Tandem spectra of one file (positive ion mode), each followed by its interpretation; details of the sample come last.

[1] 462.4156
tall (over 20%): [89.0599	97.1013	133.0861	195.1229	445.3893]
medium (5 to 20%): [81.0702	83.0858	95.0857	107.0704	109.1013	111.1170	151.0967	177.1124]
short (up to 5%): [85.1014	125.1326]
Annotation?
Tentatively 2-[2-[2-(2-octadec-9-enoxyethoxy)ethoxy]ethoxy]ethanol, CCCCCCCCC=CCCCCCCCCOCCOCCOCCOCCO or a related isomer (C26H52O5, [M+NH4]+). Class: Organooxygen compounds. Observed at 6.0 min.
Chance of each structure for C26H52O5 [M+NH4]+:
- 0.63 2-[2-[2-(2-octadec-9-enoxyethoxy)ethoxy]ethoxy]ethanol, CCCCCCCCC=CCCCCCCCCOCCOCCOCCOCCO
- 0.37 not listed
Annotated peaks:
- 445.3893 = C26H53O5+ loss of NH3
- 195.1229 = C8H19O5+
- 151.0967 = C6H15O4+
- 125.1326 = C9H17+
- 111.1170 = C8H15+
- 109.1013 = C8H13+
- 107.0704 = C4H11O3+
- 97.1013 = C7H13+
- 95.0857 = C7H11+
- 85.1014 = C6H13+
- 83.0858 = C6H11+
- 81.0702 = C6H9+

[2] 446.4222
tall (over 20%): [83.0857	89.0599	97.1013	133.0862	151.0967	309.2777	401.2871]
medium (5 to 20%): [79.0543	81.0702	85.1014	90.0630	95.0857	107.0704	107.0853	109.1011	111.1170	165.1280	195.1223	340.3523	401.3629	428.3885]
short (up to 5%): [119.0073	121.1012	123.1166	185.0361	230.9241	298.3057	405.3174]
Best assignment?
Fragments with one fitting formula: 165.1280 C11H17O+, 133.0862 C6H13O3+, 111.1170 C8H15+, 109.1011 C8H13+, 107.0853 C8H11+, 107.0704 C4H11O3+, 97.1013 C7H13+, 95.0857 C7H11+, 89.0599 C4H9O2+, 85.1014 C6H13+, 83.0857 C6H11+, 81.0702 C6H9+, 79.0543 C6H7+. Possible markers: 133.0862 (polyethylene glycol unit), 89.0599 (polyethylene glycol unit). Observed at 6.0 min.

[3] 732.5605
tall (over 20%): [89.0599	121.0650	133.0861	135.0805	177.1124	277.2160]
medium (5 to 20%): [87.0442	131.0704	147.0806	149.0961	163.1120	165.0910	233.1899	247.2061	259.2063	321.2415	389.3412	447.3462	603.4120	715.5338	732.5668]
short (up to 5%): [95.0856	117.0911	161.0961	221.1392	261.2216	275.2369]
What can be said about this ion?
Tentatively CCCCCCCCOCCOCCOCCOCCOCCOCCOCCOCCOCCOc1ccc(CCCCCCCC)cc1 or a related isomer (C40H74O10, [M+NH4]+). Observed at 6.0 min.
Chance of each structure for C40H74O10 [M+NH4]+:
- 0.09 CC(C)(C)CC(C)(C)c1ccc(OCCOCCOCCOCCOCCOCCOCCOCCOCCO)c(C(C)(C)CC(C)(C)C)c1
- 0.07 CCCCCCCCOCCOCCOCCOCCOCCOCCOCCOCCOCCOc1ccc(CCCCCCCC)cc1
- 0.84 not listed
Annotated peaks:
- 732.5668 = precursor
- 715.5338 = C40H75O10+ loss of NH3
- 603.4120 = C32H59O10+
- 389.3412 = C26H45O2+
- 321.2415 = C20H33O3+
- 277.2160 = C18H29O2+
- 261.2216 = C18H29O+
- 259.2063 = C18H27O+
- 247.2061 = C17H27O+
- 233.1899 = C16H25O+
- 165.0910 = C10H13O2+
- 163.1120 = C11H15O+
- 161.0961 = C11H13O+
- 149.0961 = C10H13O+
- 147.0806 = C10H11O+
- 135.0805 = C9H11O+
- 131.0704 = C6H11O3+
- 121.0650 = C8H9O+
- 87.0442 = C4H7O2+

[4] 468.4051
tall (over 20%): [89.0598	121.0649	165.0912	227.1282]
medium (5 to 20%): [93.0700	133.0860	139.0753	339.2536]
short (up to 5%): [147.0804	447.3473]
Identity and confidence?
Ion formula probably C28H54NO4+. Observed at 6.1 min.
Annotated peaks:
- 339.2536 = C20H35O4+
- 227.1282 = C12H19O4+
- 165.0912 = C10H13O2+
- 139.0753 = C8H11O2+
- 121.0649 = C8H9O+
- 93.0700 = C7H9+

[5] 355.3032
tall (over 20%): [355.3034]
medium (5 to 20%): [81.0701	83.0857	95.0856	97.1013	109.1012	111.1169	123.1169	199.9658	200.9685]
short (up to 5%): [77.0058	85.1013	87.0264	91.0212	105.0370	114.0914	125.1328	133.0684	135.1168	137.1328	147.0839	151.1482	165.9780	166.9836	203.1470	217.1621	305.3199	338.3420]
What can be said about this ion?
Fragments with one fitting formula: 151.1482 C11H19+, 137.1328 C10H17+, 135.1168 C10H15+, 125.1328 C9H17+, 123.1169 C9H15+, 111.1169 C8H15+, 109.1012 C8H13+, 97.1013 C7H13+, 95.0856 C7H11+, 85.1013 C6H13+, 83.0857 C6H11+, 81.0701 C6H9+. Observed at 6.1 min.

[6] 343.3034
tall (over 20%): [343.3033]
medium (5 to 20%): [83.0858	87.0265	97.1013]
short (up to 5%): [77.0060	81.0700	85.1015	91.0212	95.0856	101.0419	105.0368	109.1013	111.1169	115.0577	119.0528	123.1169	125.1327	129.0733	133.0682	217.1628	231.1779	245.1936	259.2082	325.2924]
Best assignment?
Mass differences fit H2O to 325.2924. Formula candidates: C21H43OS+ (100% of fragment height). If right, neutral C21H42OS, [M+H]+. Under C21H43OS+: assigned ions: 325.2924 C21H41S+, 259.2082 C15H31OS+, 245.1936 C14H29OS+, 231.1779 C13H27OS+, 217.1628 C12H25OS+, 133.0682 C6H13OS+, 129.0733 C7H13S+, 125.1327 C9H17+, 123.1169 C9H15+, 119.0528 C5H11OS+, 115.0577 C6H11S+, 111.1169 C8H15+, 109.1013 C8H13+, 105.0368 C4H9OS+, 101.0419 C5H9S+, 97.1013 C7H13+, 95.0856 C7H11+, 91.0212 C3H7OS+, 87.0265 C4H7S+, 85.1015 C6H13+, 83.0858 C6H11+, 81.0700 C6H9+, 77.0060 C2H5OS+. Observed at 6.1 min.

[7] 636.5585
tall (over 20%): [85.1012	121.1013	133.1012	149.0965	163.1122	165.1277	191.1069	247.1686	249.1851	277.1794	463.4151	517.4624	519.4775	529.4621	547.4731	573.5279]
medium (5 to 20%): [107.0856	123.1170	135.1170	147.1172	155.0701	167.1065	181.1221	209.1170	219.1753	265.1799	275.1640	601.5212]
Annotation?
Likely formula C39H70O5 ([M+NH4]+, ion C39H74NO5+). A better scan would help confirm this. Observed at 6.1 min.
Annotated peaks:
- 601.5212 = C39H69O4+ loss of H2O + NH3
- 573.5279 = C38H69O3+ loss of CH5NO2
- 547.4731 = C35H63O4+ loss of C4H11NO
- 519.4775 = C34H63O3+
- 517.4624 = C34H61O3+
- 463.4151 = C30H55O3+
- 277.1794 = C17H25O3+
- 275.1640 = C17H23O3+
- 265.1799 = C16H25O3+
- 249.1851 = C16H25O2+
- 247.1686 = C16H23O2+
- 219.1753 = C15H23O+
- 209.1170 = C12H17O3+
- 191.1069 = C12H15O2+
- 181.1221 = C11H17O2+
- 167.1065 = C10H15O2+
- 165.1277 = C11H17O+
- 163.1122 = C11H15O+
- 155.0701 = C8H11O3+
- 149.0965 = C10H13O+
- 147.1172 = C11H15+
- 135.1170 = C10H15+
- 133.1012 = C10H13+
- 123.1170 = C9H15+
- 121.1013 = C9H13+
- 107.0856 = C8H11+
- 85.1012 = C6H13+

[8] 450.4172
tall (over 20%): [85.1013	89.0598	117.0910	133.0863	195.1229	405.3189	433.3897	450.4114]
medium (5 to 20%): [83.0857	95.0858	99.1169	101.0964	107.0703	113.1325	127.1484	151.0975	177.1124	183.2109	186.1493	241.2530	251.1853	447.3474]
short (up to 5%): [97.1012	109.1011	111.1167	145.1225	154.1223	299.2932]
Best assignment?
Tentatively CCCCCCCCCCCCCCCOCC(C)OCC(C)OCCOCCO or a related isomer (C25H52O5, [M+NH4]+). Observed at 6.1 min.
Annotated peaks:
- 450.4114 = precursor
- 433.3897 = C25H53O5+ loss of NH3
- 251.1853 = C12H27O5+
- 241.2530 = C16H33O+
- 195.1229 = C8H19O5+
- 186.1493 = C10H20NO2+
- 183.2109 = C13H27+
- 154.1223 = C9H16NO+
- 151.0975 = C6H15O4+
- 145.1225 = C8H17O2+
- 127.1484 = C9H19+
- 117.0910 = C6H13O2+
- 113.1325 = C8H17+
- 111.1167 = C8H15+
- 107.0703 = C4H11O3+
- 101.0964 = C6H13O+
- 99.1169 = C7H15+
- 95.0858 = C7H11+
- 85.1013 = C6H13+
- 83.0857 = C6H11+

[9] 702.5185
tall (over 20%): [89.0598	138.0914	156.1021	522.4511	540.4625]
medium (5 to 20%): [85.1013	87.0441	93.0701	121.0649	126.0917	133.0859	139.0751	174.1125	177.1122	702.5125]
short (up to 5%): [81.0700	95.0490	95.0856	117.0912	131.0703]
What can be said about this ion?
Composition C38H72NO10+; not identified further. A better scan would help confirm this. Observed at 6.1 min.
Annotated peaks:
- 702.5125 = precursor
- 540.4625 = C32H62NO5+
- 522.4511 = C32H60NO4+
- 174.1125 = C8H16NO3+
- 156.1021 = C8H14NO2+
- 139.0751 = C8H11O2+
- 138.0914 = C8H12NO+
- 131.0703 = C6H11O3+
- 126.0917 = C7H12NO+
- 121.0649 = C8H9O+
- 117.0912 = C6H13O2+
- 95.0856 = C7H11+
- 95.0490 = C6H7O+
- 93.0701 = C7H9+
- 87.0441 = C4H7O2+
- 85.1013 = C6H13+
- 81.0700 = C6H9+

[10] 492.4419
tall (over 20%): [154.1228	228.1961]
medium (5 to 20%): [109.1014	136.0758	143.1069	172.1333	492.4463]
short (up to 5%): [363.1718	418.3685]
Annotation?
Formula candidates: C31H58NO3+ (88% of fragment height). Under C31H58NO3+: fragment formulas: 418.3685 C27H48NO2+, 228.1961 C13H26NO2+, 172.1333 C9H18NO2+, 154.1228 C9H16NO+, 143.1069 C8H15O2+, 136.0758 C8H10NO+, 109.1014 C8H13+. Observed at 6.1 min.

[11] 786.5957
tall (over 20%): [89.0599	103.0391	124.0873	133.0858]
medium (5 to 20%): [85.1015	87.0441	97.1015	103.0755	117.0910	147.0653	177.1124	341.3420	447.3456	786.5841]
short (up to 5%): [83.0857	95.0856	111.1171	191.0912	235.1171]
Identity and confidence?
Likely CCCCCCCCCCCCCCCCCCOCCOCCOCCOCCOCCOCCOCCOCCOCCOCCOCC(=O)O or a close isomer (C40H80O13, [M+NH4]+). Observed at 6.1 min.
Chance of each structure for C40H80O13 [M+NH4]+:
- 0.72 CCCCCCCCCCCCCCCCCCOCCOCCOCCOCCOCCOCCOCCOCCOCCOCCOCC(=O)O
- 0.28 not listed
Annotated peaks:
- 341.3420 = C22H45O2+
- 235.1171 = C10H19O6+
- 191.0912 = C8H15O5+
- 177.1124 = C8H17O4+
- 147.0653 = C6H11O4+
- 133.0858 = C6H13O3+
- 117.0910 = C6H13O2+
- 103.0755 = C5H11O2+
- 103.0391 = C4H7O3+
- 97.1015 = C7H13+
- 89.0599 = C4H9O2+
- 87.0441 = C4H7O2+
- 85.1015 = C6H13+
- 83.0857 = C6H11+

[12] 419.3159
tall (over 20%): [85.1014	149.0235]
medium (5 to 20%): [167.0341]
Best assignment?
Tentatively Diisononyl phthalate, CC(C)CCCCCCOC(=O)c1ccccc1C(=O)OCCCCCCC(C)C or a related isomer (C26H42O4, [M+H]+). Class: Benzene and substituted derivatives. Observed at 6.2 min.
Chance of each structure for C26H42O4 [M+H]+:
- 0.52 Diisononyl phthalate, CC(C)CCCCCCOC(=O)c1ccccc1C(=O)OCCCCCCC(C)C
- 0.06 Bis(3,5,5-trimethylhexyl) phthalate, CC(CCOC(=O)c1ccccc1C(=O)OCCC(C)CC(C)(C)C)CC(C)(C)C
- 0.05 Dinonyl phthalate, CCCCCCCCCOC(=O)c1ccccc1C(=O)OCCCCCCCCC
- 0.37 not listed
Annotated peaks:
- 167.0341 = C8H7O4+
- 149.0235 = C8H5O3+
- 85.1014 = C6H13+

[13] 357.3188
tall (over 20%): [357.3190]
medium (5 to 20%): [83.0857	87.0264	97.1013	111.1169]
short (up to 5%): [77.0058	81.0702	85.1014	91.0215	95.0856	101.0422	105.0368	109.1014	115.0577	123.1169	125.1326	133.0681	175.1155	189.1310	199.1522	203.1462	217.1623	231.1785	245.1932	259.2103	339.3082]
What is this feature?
Ion formula probably C22H45OS+. Observed at 6.2 min.
Annotated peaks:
- 357.3190 = precursor
- 339.3082 = C22H43S+ loss of H2O
- 259.2103 = C15H31OS+ loss of C7H14
- 245.1932 = C14H29OS+
- 189.1310 = C10H21OS+
- 175.1155 = C9H19OS+
- 133.0681 = C6H13OS+
- 125.1326 = C9H17+
- 123.1169 = C9H15+
- 111.1169 = C8H15+
- 109.1014 = C8H13+
- 105.0368 = C4H9OS+
- 101.0422 = C5H9S+
- 97.1013 = C7H13+
- 95.0856 = C7H11+
- 91.0215 = C3H7OS+
- 87.0264 = C4H7S+
- 85.1014 = C6H13+
- 83.0857 = C6H11+
- 81.0702 = C6H9+
- 77.0058 = C2H5OS+

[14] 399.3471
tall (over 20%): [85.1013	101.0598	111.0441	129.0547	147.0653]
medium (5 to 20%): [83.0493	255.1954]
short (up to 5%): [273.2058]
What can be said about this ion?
Likely formula C24H46O4 ([M+H]+, ion C24H47O4+). Class: Fatty Acyls. Observed at 6.2 min.
Chance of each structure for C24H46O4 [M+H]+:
- 0.21 bis(7-methyloctyl) hexanedioate, CC(C)CCCCCCOC(=O)CCCCC(=O)OCCCCCCC(C)C
- 0.05 bis(3,5,5-trimethylhexyl) hexanedioate, CC(CCOC(=O)CCCCC(=O)OCCC(C)CC(C)(C)C)CC(C)(C)C
- 0.74 not listed
Annotated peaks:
- 255.1954 = C15H27O3+
- 147.0653 = C6H11O4+
- 129.0547 = C6H9O3+
- 111.0441 = C6H7O2+
- 101.0598 = C5H9O2+
- 85.1013 = C6H13+
- 83.0493 = C5H7O+

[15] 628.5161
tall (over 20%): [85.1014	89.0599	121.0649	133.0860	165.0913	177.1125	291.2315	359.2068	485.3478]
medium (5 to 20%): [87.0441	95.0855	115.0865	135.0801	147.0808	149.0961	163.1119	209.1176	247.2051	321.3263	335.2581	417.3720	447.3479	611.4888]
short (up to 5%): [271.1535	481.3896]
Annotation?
Tentatively CCCCCCCCCCCCCCCCCCc1ccc(OCCOCCOCCOCCOCCOCCO)cc1 or a related isomer (C36H66O7, [M+NH4]+). Observed at 6.2 min.
Chance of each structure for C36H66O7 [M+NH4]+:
- 0.32 CCCCCCCCCCCCCCCCCCc1ccc(OCCOCCOCCOCCOCCOCCO)cc1
- 0.68 not listed
Annotated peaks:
- 611.4888 = C36H67O7+ loss of NH3
- 485.3478 = C27H49O7+
- 359.2068 = C18H31O7+
- 335.2581 = C21H35O3+
- 291.2315 = C19H31O2+
- 247.2051 = C17H27O+
- 209.1176 = C12H17O3+
- 165.0913 = C10H13O2+
- 163.1119 = C11H15O+
- 149.0961 = C10H13O+
- 147.0808 = C10H11O+
- 135.0801 = C9H11O+
- 121.0649 = C8H9O+
- 95.0855 = C7H11+
- 87.0441 = C4H7O2+
- 85.1014 = C6H13+

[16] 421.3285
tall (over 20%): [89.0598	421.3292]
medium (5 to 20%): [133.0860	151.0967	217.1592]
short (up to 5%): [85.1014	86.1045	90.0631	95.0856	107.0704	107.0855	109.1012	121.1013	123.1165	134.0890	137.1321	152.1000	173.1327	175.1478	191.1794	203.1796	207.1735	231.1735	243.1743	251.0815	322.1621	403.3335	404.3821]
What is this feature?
Likely formula C24H46O4 ([M+Na]+, ion C24H46NaO4+). Class: Fatty Acyls. Another ion of the same compound would help confirm this. Observed at 6.3 min.
Annotated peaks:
- 421.3292 = precursor
- 231.1735 = C16H23O+
- 217.1592 = C15H21O+
- 207.1735 = C14H23O+
- 203.1796 = C15H23+
- 191.1794 = C14H23+
- 175.1478 = C13H19+
- 173.1327 = C13H17+
- 151.0967 = C6H15O4+
- 137.1321 = C10H17+
- 123.1165 = C9H15+
- 121.1013 = C9H13+
- 109.1012 = C8H13+
- 107.0855 = C8H11+
- 107.0704 = C4H11O3+
- 95.0856 = C7H11+
- 85.1014 = C6H13+

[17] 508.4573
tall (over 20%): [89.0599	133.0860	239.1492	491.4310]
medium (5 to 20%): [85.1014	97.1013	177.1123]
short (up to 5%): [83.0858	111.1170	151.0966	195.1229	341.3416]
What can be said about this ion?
Tentatively 2-[2-[2-[2-(2-octadecoxyethoxy)ethoxy]ethoxy]ethoxy]ethanol, CCCCCCCCCCCCCCCCCCOCCOCCOCCOCCOCCO or a related isomer (C28H58O6, [M+NH4]+). Observed at 6.3 min.
Chance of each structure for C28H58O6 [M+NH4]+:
- 0.60 2-[2-[2-[2-(2-octadecoxyethoxy)ethoxy]ethoxy]ethoxy]ethanol, CCCCCCCCCCCCCCCCCCOCCOCCOCCOCCOCCO
- 0.40 not listed
Annotated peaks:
- 491.4310 = C28H59O6+ loss of NH3
- 239.1492 = C10H23O6+
- 151.0966 = C6H15O4+
- 97.1013 = C7H13+
- 85.1014 = C6H13+

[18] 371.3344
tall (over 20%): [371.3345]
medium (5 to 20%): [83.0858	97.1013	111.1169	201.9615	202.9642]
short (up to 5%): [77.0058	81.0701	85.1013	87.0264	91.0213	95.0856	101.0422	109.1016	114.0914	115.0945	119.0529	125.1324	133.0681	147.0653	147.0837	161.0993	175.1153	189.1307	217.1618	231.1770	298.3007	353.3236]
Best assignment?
Ion formula probably C23H47OS+. Observed at 6.3 min.
Annotated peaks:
- 371.3345 = precursor
- 353.3236 = C23H45S+ loss of H2O
- 231.1770 = C13H27OS+
- 217.1618 = C12H25OS+
- 189.1307 = C10H21OS+
- 175.1153 = C9H19OS+
- 161.0993 = C8H17OS+
- 147.0837 = C7H15OS+
- 133.0681 = C6H13OS+
- 125.1324 = C9H17+
- 119.0529 = C5H11OS+
- 111.1169 = C8H15+
- 109.1016 = C8H13+
- 101.0422 = C5H9S+
- 97.1013 = C7H13+
- 95.0856 = C7H11+
- 91.0213 = C3H7OS+
- 87.0264 = C4H7S+
- 85.1013 = C6H13+
- 83.0858 = C6H11+
- 81.0701 = C6H9+
- 77.0058 = C2H5OS+

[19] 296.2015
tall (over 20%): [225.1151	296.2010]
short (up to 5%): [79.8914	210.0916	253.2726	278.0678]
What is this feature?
Ion formula probably C20H26NO+. Observed at 6.4 min.
Annotated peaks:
- 296.2010 = precursor
- 225.1151 = C15H15NO+•
- 210.0916 = C14H12NO+ loss of C6H14

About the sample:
Species: Amycolatopsis
Mass spectrometer: Q-Exactive
Preparation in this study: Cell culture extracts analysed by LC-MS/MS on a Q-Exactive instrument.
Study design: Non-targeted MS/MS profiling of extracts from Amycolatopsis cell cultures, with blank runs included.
Method: Q-Exactive LC-MS/MS
Material: cell culture extract
Data set: Amycolatopsis Extracts
